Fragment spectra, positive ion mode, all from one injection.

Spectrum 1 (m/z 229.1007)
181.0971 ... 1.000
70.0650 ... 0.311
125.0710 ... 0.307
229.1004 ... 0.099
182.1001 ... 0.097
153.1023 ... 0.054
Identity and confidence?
Tentatively cyclo(methionylpropyl), CSCCC1NC(=O)C2CCCN2C1=O or a related isomer (C10H16N2O2S, [M+H]+). (p = 0.60). Observed at 123 s.
Possible structures for C10H16N2O2S [M+H]+ (probability): cyclo(methionylpropyl), CSCCC1NC(=O)C2CCCN2C1=O: 0.60; not listed: 0.40
Fragment ions: 70.0650 = C4H8N+; 125.0710 = C6H9N2O+; 153.1023 = C8H13N2O+ (loss of C2H4OS); 181.0971 = C9H13N2O2+ (loss of CH4S); 229.1004 = C10H17N2O2S+ precursor

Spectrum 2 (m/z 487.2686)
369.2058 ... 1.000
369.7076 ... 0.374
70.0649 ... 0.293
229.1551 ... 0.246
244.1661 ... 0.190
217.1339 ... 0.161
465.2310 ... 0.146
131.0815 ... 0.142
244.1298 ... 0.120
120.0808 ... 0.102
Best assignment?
By mass alone: 131.0815 C5H11N2O2+, 120.0808 C8H10N+, 70.0649 C4H8N+. Commonly read as 70.0649 (proline immonium), though other structures fit. Observed at 136 s.

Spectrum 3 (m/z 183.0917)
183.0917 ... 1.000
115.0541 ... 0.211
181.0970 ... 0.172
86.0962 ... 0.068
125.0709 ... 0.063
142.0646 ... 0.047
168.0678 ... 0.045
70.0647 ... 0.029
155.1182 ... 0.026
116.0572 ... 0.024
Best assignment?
[M+H]+ of C12H10N2: Harman, Cc1nccc2c1[nH]c1ccccc12. Observed at 136 s.

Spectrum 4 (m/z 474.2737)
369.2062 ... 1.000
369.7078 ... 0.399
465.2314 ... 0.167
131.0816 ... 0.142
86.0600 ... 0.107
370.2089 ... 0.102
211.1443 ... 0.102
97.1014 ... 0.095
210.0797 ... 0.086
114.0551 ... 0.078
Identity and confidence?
By mass alone: 131.0816 C5H11N2O2+, 114.0551 C5H8NO2+, 97.1014 C7H13+, 86.0600 C4H8NO+. Observed at 136 s.

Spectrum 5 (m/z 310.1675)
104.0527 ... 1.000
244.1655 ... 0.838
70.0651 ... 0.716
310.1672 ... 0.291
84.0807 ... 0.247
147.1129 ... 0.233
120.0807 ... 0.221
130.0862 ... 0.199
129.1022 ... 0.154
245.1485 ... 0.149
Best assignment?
By mass alone: 130.0862 C6H12NO2+, 129.1022 C6H13N2O+, 120.0807 C8H10N+, 84.0807 C5H10N+, 70.0651 C4H8N+. Commonly read as 120.0807 (phenylalanine immonium), 84.0807 (lysine or pipecolate immonium), 70.0651 (proline immonium), though other structures fit. Observed at 136 s.

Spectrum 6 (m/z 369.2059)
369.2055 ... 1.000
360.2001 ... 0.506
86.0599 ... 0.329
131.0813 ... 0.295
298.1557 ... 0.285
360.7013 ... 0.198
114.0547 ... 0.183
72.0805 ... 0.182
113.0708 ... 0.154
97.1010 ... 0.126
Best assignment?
By mass alone: 131.0813 C5H11N2O2+, 114.0547 C5H8NO2+, 113.0708 C5H9N2O+, 97.1010 C7H13+, 86.0599 C4H8NO+, 72.0805 C4H10N+. Observed at 143 s.

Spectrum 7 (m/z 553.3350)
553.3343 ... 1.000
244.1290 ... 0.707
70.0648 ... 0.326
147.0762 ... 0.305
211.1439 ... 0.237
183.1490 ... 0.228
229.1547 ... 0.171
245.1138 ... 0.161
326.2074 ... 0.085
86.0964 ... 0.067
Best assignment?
Tentatively CC(C)CC(N)C(=O)N1CCCC1C(=O)NC(C(=O)N1CCCC1C(=O)NC(CCC(N)=O)C(=O)O)C(C)C or a related isomer (C26H44N6O7, [M+H]+). (p = 0.52). Observed at 143 s.
Possible structures for C26H44N6O7 [M+H]+ (probability): CC(C)CC(N)C(=O)N1CCCC1C(=O)NC(C(=O)N1CCCC1C(=O)NC(CCC(N)=O)C(=O)O)C(C)C: 0.52; not listed: 0.48
Fragment ions: 70.0648 = C4H8N+; 86.0964 = C5H12N+; 147.0762 = C5H11N2O3+; 211.1439 = C11H19N2O2+; 229.1547 = C11H21N2O3+; 244.1290 = C10H18N3O4+; 326.2074 = C16H28N3O4+; 553.3343 = C26H45N6O7+ precursor

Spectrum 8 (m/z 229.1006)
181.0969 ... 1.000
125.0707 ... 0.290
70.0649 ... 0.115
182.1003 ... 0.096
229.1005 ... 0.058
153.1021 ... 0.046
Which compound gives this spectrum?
Tentatively cyclo(methionylpropyl), CSCCC1NC(=O)C2CCCN2C1=O or a related isomer (C10H16N2O2S, [M+H]+). (p = 0.60). Observed at 156 s.
Possible structures for C10H16N2O2S [M+H]+ (probability): cyclo(methionylpropyl), CSCCC1NC(=O)C2CCCN2C1=O: 0.60; not listed: 0.40
Fragment ions: 70.0649 = C4H8N+; 125.0707 = C6H9N2O+; 153.1021 = C8H13N2O+ (loss of C2H4OS); 181.0969 = C9H13N2O2+ (loss of CH4S); 229.1005 = C10H17N2O2S+ precursor

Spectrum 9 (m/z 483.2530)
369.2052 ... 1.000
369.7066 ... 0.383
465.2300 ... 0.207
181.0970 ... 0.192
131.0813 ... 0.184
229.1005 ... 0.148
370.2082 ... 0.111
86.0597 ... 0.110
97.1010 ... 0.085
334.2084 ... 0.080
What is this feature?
By mass alone: 131.0813 C5H11N2O2+, 97.1010 C7H13+, 86.0597 C4H8NO+. Observed at 161 s.

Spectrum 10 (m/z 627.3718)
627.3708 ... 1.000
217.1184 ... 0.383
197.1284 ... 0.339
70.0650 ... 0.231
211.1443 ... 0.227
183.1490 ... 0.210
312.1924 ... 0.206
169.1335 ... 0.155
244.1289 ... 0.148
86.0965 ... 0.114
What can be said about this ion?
Tentatively CCC(C)C(NC(=O)C1CCCN1C(=O)C(N)C(C)C)C(=O)NC(C(=O)N1CCCC1C(=O)NC(C(=O)O)C(C)O)C(C)O or a related isomer (C29H50N6O9, [M+H]+). Class: Polypeptides. (p = 0.52). Observed at 163 s.
Possible structures for C29H50N6O9 [M+H]+ (probability): CCC(C)C(NC(=O)C1CCCN1C(=O)C(N)C(C)C)C(=O)NC(C(=O)N1CCCC1C(=O)NC(C(=O)O)C(C)O)C(C)O: 0.12; CC(C)CC(NC(=O)C1CCCN1C(=O)C(N)C(C)C)C(=O)NC(C(=O)N1CCCC1C(=O)NC(C(=O)O)C(C)O)C(C)O (in silico): 0.03; not listed: 0.85
Fragment ions: 70.0650 = C4H8N+; 86.0965 = C5H12N+; 169.1335 = C9H17N2O+; 197.1284 = C10H17N2O2+; 211.1443 = C11H19N2O2+; 217.1184 = C9H17N2O4+; 244.1289 = C10H18N3O4+; 312.1924 = C15H26N3O4+; 627.3708 = C29H51N6O9+ precursor

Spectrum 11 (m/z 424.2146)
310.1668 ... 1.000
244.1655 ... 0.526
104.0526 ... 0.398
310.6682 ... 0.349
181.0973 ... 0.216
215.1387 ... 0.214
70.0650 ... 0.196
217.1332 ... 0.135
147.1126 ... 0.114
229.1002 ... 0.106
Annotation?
By mass alone: 147.1126 C6H15N2O2+, 70.0650 C4H8N+. Commonly read as 70.0650 (proline immonium), though other structures fit. Observed at 167 s.

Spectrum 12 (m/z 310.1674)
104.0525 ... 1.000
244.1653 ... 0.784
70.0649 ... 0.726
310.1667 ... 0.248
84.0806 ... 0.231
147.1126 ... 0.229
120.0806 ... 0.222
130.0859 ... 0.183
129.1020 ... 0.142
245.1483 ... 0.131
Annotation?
By mass alone: 130.0859 C6H12NO2+, 129.1020 C6H13N2O+, 120.0806 C8H10N+, 84.0806 C5H10N+, 70.0649 C4H8N+. Commonly read as 120.0806 (phenylalanine immonium), 84.0806 (lysine or pipecolate immonium), 70.0649 (proline immonium), though other structures fit. Observed at 169 s.

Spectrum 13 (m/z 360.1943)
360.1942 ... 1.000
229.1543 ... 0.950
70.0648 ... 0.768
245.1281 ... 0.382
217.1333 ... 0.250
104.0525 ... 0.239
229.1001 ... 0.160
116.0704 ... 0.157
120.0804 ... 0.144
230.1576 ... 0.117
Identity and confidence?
Likely formula C16H29N3O4S ([M+H]+, ion C16H30N3O4S+). (p = 0.78). Observed at 170 s.
Possible structures for C16H29N3O4S [M+H]+ (probability): Met-Pro-Ile, CCC(C)C(NC(=O)C1CCCN1C(=O)C(N)CCSC)C(=O)O: 0.19; Met-Pro-Leu, CSCCC(N)C(=O)N1CCCC1C(=O)NC(CC(C)C)C(=O)O: 0.08; Met-Ile-Pro, CCC(C)C(NC(=O)C(N)CCSC)C(=O)N1CCCC1C(=O)O: 0.07; Met-Leu-Pro, CSCCC(N)C(=O)NC(CC(C)C)C(=O)N1CCCC1C(=O)O: 0.03; not listed: 0.63
Fragment ions: 70.0648 = C4H8N+; 104.0525 = C4H10NS+; 116.0704 = C5H10NO2+; 120.0804 = C8H10N+; 217.1333 = C13H17N2O+; 229.1001 = C10H17N2O2S+; 229.1543 = C11H21N2O3+; 245.1281 = C14H17N2O2+; 360.1942 = C16H30N3O4S+ precursor

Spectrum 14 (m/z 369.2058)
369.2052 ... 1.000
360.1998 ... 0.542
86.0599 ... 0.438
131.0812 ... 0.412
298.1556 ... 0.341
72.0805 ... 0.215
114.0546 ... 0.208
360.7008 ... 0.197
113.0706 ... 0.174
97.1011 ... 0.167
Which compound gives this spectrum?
By mass alone: 131.0812 C5H11N2O2+, 114.0546 C5H8NO2+, 113.0706 C5H9N2O+, 97.1011 C7H13+, 86.0599 C4H8NO+, 72.0805 C4H10N+. Observed at 170 s.

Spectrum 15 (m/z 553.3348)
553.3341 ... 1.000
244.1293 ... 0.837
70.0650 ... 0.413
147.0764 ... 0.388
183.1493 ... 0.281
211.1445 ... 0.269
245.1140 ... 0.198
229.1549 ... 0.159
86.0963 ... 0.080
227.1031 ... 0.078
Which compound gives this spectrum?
Tentatively CC(C)CC(N)C(=O)N1CCCC1C(=O)NC(C(=O)N1CCCC1C(=O)NC(CCC(N)=O)C(=O)O)C(C)C or a related isomer (C26H44N6O7, [M+H]+). (p = 0.53). Observed at 172 s.
Possible structures for C26H44N6O7 [M+H]+ (probability): CC(C)CC(N)C(=O)N1CCCC1C(=O)NC(C(=O)N1CCCC1C(=O)NC(CCC(N)=O)C(=O)O)C(C)C: 0.53; not listed: 0.47
Fragment ions: 70.0650 = C4H8N+; 86.0963 = C5H12N+; 147.0764 = C5H11N2O3+; 211.1445 = C11H19N2O2+; 229.1549 = C11H21N2O3+; 244.1293 = C10H18N3O4+; 245.1140 = C11H13N6O+; 553.3341 = C26H45N6O7+ precursor

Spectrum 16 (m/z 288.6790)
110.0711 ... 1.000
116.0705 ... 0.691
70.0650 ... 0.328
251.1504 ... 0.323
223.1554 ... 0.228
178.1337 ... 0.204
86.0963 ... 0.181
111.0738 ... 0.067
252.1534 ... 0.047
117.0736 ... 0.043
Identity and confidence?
By mass alone: 86.0963 C5H12N+, 70.0650 C4H8N+. Commonly read as 86.0963 (leucine or isoleucine immonium), 70.0650 (proline immonium), though other structures fit. Observed at 173 s.

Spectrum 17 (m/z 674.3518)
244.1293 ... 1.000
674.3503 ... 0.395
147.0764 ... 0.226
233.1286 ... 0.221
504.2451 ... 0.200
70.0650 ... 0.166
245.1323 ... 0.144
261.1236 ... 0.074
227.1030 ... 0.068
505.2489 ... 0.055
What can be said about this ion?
Tentatively CC(N)C(=O)NC(C(=O)N1CCCC1C(=O)NC(Cc1ccc(O)cc1)C(=O)N1CCCC1C(=O)NC(CCC(N)=O)C(=O)O)C(C)C or a related isomer (C32H47N7O9, [M+H]+). (p = 0.51). Observed at 176 s.
Possible structures for C32H47N7O9 [M+H]+ (probability): CC(N)C(=O)NC(C(=O)N1CCCC1C(=O)NC(Cc1ccc(O)cc1)C(=O)N1CCCC1C(=O)NC(CCC(N)=O)C(=O)O)C(C)C: 0.51; not listed: 0.49
Fragment ions: 70.0650 = C4H8N+; 147.0764 = C5H11N2O3+; 233.1286 = C13H17N2O2+; 244.1293 = C10H18N3O4+; 261.1236 = C14H17N2O3+; 504.2451 = C24H34N5O7+; 674.3503 = C32H48N7O9+ precursor

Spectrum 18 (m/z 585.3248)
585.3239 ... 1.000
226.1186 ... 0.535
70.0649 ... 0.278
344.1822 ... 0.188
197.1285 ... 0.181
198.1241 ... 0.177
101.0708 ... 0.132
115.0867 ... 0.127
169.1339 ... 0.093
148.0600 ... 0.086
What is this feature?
Tentatively CC(C)CC(NC(=O)C(CCC(N)=O)NC(=O)C1CCCN1C(=O)C(N)C(C)C)C(=O)NC(CCC(=O)O)C(=O)O or a related isomer (C26H44N6O9, [M+H]+). Class: Polypeptides. (p = 0.52). Observed at 177 s.
Fragment ions: 70.0649 = C4H8N+; 101.0708 = C4H9N2O+; 115.0867 = C5H11N2O+; 148.0600 = C5H10NO4+; 169.1339 = C9H17N2O+; 197.1285 = C10H17N2O2+; 198.1241 = C9H16N3O2+; 226.1186 = C10H16N3O3+; 344.1822 = C15H26N3O6+; 585.3239 = C26H45N6O9+ precursor

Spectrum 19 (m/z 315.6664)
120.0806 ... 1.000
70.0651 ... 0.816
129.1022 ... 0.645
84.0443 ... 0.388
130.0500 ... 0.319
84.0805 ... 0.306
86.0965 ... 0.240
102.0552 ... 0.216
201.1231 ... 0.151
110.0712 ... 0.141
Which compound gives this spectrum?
By mass alone: 110.0712 C5H8N3+, 102.0552 C4H8NO2+, 86.0965 C5H12N+, 84.0805 C5H10N+, 84.0443 C4H6NO+, 70.0651 C4H8N+. Commonly read as 86.0965 (leucine or isoleucine immonium), 84.0805 (lysine or pipecolate immonium), 84.0443 (glutamate or glutamine fragment), though other structures fit. Observed at 177 s.

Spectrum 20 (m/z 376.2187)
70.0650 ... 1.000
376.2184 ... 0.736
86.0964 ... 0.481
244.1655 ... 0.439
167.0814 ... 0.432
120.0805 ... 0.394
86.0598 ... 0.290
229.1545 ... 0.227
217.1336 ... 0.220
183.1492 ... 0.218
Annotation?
By mass alone: 167.0814 C8H11N2O2+, 120.0805 C8H10N+, 86.0964 C5H12N+, 86.0598 C4H8NO+, 70.0650 C4H8N+. Commonly read as 120.0805 (phenylalanine immonium), 86.0964 (leucine or isoleucine immonium), 70.0650 (proline immonium), though other structures fit. Observed at 186 s.

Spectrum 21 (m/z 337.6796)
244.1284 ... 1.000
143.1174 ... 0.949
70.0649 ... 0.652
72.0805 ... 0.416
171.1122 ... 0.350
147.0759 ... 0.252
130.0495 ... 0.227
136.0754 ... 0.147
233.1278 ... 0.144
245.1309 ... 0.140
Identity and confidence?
By mass alone: 136.0754 C8H10NO+, 130.0495 C5H8NO3+, 72.0805 C4H10N+, 70.0649 C4H8N+. Commonly read as 70.0649 (proline immonium), though other structures fit. Observed at 187 s.

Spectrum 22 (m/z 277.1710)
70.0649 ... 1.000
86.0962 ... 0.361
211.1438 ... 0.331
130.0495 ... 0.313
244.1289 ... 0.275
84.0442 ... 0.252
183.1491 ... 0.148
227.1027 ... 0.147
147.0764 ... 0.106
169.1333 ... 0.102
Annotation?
By mass alone: 86.0962 C5H12N+, 84.0442 C4H6NO+, 70.0649 C4H8N+. Commonly read as 86.0962 (leucine or isoleucine immonium), 84.0442 (glutamate or glutamine fragment), 70.0649 (proline immonium), though other structures fit. Observed at 188 s.

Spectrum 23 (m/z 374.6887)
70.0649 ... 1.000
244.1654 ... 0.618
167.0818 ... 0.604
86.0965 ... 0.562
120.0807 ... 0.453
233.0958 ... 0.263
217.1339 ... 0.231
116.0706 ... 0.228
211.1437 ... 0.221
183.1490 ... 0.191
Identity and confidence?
By mass alone: 167.0818 C8H11N2O2+, 120.0807 C8H10N+, 116.0706 C5H10NO2+, 86.0965 C5H12N+, 70.0649 C4H8N+. Commonly read as 120.0807 (phenylalanine immonium), 86.0965 (leucine or isoleucine immonium), 70.0649 (proline immonium), though other structures fit. Observed at 193 s.

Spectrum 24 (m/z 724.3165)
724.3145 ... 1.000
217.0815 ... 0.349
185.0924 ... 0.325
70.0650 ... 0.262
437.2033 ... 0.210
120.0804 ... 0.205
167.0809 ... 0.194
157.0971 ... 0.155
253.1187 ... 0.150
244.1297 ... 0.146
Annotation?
Likely formula C31H45N7O13 ([M+H]+, ion C31H46N7O13+). Class: Polypeptides. (p = 0.90). Observed at 198 s.
Possible structures for C31H45N7O13 [M+H]+ (probability): CC(NC(=O)C(CC(=O)O)NC(=O)C(N)C(C)O)C(=O)N1CCCC1C(=O)NC(CO)C(=O)NC(Cc1ccccc1)C(=O)NC(CO)C(=O)O (in silico): 0.20; not listed: 0.80
Fragment ions: 70.0650 = C4H8N+; 120.0804 = C8H10N+; 157.0971 = C7H13N2O2+; 167.0809 = C8H11N2O2+; 185.0924 = C8H13N2O3+; 217.0815 = C8H13N2O5+; 437.2033 = C20H29N4O7+; 724.3145 = C31H46N7O13+ precursor

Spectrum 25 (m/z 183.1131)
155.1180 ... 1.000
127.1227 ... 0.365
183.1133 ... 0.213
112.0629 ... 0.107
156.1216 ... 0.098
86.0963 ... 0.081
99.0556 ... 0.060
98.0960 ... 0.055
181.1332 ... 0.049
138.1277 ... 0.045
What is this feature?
Likely formula C9H14N2O2 ([M+H]+, ion C9H15N2O2+). (p = 0.82). Observed at 199 s.
Fragment ions: 86.0963 = C5H12N+ (loss of C4H3NO2); 98.0960 = C6H12N+ (loss of C3H3NO2); 99.0556 = C4H7N2O+ (loss of C5H8O); 127.1227 = C7H15N2+ (loss of C2O2); 155.1180 = C8H15N2O+ (loss of CO); 183.1133 = C9H15N2O2+ precursor

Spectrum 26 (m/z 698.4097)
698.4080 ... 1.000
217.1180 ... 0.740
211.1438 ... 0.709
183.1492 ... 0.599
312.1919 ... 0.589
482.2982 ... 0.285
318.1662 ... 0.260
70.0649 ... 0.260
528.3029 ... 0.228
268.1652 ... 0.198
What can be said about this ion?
Likely formula C32H55N7O10 ([M+H]+, ion C32H56N7O10+). (p = 0.82). Observed at 203 s.
Fragment ions: 70.0649 = C4H8N+; 211.1438 = C11H19N2O2+; 217.1180 = C9H17N2O4+; 268.1652 = C13H22N3O3+; 528.3029 = C24H42N5O8+; 698.4080 = C32H56N7O10+ precursor

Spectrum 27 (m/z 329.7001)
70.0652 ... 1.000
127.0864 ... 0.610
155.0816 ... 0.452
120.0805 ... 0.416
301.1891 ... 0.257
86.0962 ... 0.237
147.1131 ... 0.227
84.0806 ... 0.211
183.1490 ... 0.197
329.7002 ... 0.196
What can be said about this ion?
By mass alone: 127.0864 C6H11N2O+, 120.0805 C8H10N+, 86.0962 C5H12N+, 84.0806 C5H10N+, 70.0652 C4H8N+. Commonly read as 120.0805 (phenylalanine immonium), 86.0962 (leucine or isoleucine immonium), 84.0806 (lysine or pipecolate immonium), though other structures fit. Observed at 203 s.

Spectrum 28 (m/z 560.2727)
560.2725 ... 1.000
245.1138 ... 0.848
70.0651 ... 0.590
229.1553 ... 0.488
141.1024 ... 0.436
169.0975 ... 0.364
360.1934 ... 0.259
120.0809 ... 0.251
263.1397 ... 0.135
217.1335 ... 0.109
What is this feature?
[M+H]+ of C27H37N5O8; probably CC(N)C(=O)N1CCCC1C(=O)NC(Cc1ccccc1)C(=O)N1CCCC1C(=O)NC(CCC(=O)O)C(=O)O or a near isomer. (p = 0.74). Observed at 204 s.
Possible structures for C27H37N5O8 [M+H]+ (probability): CC(N)C(=O)N1CCCC1C(=O)NC(Cc1ccccc1)C(=O)N1CCCC1C(=O)NC(CCC(=O)O)C(=O)O: 0.74; not listed: 0.26
Fragment ions: 70.0651 = C4H8N+; 120.0809 = C8H10N+; 141.1024 = C7H13N2O+; 169.0975 = C8H13N2O2+; 217.1335 = C13H17N2O+; 229.1553 = C11H21N2O3+; 245.1138 = C10H17N2O5+; 263.1397 = C14H19N2O3+; 560.2725 = C27H38N5O8+ precursor

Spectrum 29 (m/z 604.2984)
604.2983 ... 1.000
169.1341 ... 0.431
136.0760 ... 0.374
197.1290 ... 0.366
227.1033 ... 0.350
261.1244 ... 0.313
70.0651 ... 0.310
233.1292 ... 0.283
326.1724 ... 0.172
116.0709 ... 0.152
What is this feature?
Tentatively beta-casochemotide-1, CC(C)C(NC(=O)C1CCCN1C(=O)C(N)Cc1ccc(O)cc1)C(=O)NC(CCC(=O)O)C(=O)N1CCCC1C(=O)O or a related isomer (C29H41N5O9, [M+H]+). Class: Polypeptides. (p = 0.52). Observed at 205 s.
Possible structures for C29H41N5O9 [M+H]+ (probability): beta-casochemotide-1, CC(C)C(NC(=O)C1CCCN1C(=O)C(N)Cc1ccc(O)cc1)C(=O)NC(CCC(=O)O)C(=O)N1CCCC1C(=O)O: 0.45; not listed: 0.55
Fragment ions: 70.0651 = C4H8N+; 116.0709 = C5H10NO2+; 136.0760 = C8H10NO+; 169.1341 = C9H17N2O+; 197.1290 = C10H17N2O2+; 227.1033 = C10H15N2O4+; 233.1292 = C13H17N2O2+; 604.2983 = C29H42N5O9+ precursor

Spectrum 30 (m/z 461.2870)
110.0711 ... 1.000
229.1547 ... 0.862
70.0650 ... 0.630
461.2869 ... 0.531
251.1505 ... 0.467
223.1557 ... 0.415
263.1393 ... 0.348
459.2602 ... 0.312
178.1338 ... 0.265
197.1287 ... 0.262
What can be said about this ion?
By mass alone: 110.0711 C5H8N3+, 70.0650 C4H8N+. Commonly read as 110.0711 (histidine immonium), 70.0650 (proline immonium), though other structures fit. Observed at 206 s.

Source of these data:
Species: Burkholderia
Acquired on: impact
Medium: LB
Genotype: hmgA variant
Strain: Burkholderia cenocepacia K56-2
Extract: solid-phase extraction
Study: Burkholderia trimethoprim LB
